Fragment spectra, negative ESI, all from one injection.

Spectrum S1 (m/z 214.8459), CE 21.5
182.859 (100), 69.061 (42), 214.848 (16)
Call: Likely inorganic or metal-containing ion. The spectrum may be mixed. Observed at 2009 s.

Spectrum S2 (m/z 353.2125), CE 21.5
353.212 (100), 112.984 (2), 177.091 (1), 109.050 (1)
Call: Ion formula probably C23H29O3-. A better scan would help confirm this. Observed at 2010 s.

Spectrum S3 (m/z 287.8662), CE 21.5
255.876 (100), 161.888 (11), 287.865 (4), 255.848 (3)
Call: Likely inorganic or metal-containing ion. A better scan would help confirm this. Observed at 2010 s.

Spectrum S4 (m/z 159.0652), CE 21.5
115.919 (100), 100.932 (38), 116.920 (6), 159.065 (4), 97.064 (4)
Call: Likely inorganic or metal-containing ion. The spectrum may be mixed. Observed at 2011 s.

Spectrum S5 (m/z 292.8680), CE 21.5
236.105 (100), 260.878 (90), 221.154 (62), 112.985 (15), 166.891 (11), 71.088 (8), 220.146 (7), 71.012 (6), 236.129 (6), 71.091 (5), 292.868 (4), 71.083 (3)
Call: Likely inorganic or metal-containing ion. A better scan would help confirm this. The spectrum may be mixed. Observed at 2011 s.

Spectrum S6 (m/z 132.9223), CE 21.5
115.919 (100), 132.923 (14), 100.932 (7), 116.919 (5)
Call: Likely inorganic or metal-containing ion. A better scan would help confirm this. Observed at 2012 s.

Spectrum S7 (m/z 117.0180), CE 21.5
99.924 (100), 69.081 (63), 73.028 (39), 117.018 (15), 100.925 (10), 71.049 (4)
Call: Likely inorganic or metal-containing ion. A better scan would help confirm this. The spectrum may be mixed. Observed at 2012 s.

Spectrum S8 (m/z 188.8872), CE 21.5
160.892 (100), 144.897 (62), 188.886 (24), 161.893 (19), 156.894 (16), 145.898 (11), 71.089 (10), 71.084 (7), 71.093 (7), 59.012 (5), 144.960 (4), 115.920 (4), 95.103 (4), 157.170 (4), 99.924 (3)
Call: Likely inorganic or metal-containing ion. Observed at 2012 s.

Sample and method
Organism or sample type: Solanum lycopersicum
Acquired on: Thermo Q Exactive Plus Orbitrap
Run details: extract: isopropanol/chloroform/methanol lipid extraction; method: C30 reversed phase, negative mode; material: roots; strain: Moneymaker; treatment: hypoxia (48 h waterlogging); chromatography: Reversed phase; Thermo Accucore C30 (150 x 2.1mm,2.6um)
Dataset: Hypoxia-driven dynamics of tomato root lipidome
